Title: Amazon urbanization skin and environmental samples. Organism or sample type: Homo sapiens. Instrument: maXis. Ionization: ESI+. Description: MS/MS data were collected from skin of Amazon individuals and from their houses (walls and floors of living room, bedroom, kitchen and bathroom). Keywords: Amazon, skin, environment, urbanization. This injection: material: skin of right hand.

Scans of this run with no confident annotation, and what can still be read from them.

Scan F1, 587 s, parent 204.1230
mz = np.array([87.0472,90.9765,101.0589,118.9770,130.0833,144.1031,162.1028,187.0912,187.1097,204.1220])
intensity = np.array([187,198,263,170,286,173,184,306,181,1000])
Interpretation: Ion formula probably C9H18NO4+. Some main peaks are unassigned, so the spectrum may be mixed.

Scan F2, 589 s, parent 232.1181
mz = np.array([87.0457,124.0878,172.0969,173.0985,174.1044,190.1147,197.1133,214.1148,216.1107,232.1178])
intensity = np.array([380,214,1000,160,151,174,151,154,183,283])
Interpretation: Ion formula probably C10H18NO5+.

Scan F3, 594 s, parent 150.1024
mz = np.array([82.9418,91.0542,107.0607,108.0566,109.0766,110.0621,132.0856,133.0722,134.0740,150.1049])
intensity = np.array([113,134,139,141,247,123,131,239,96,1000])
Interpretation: Fragments with one fitting formula: 109.0766 C6H9N2+, 91.0542 C7H7+. Often a marker: 91.0542 (benzyl or tropylium); isomers are possible. Formula: undetermined. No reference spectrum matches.
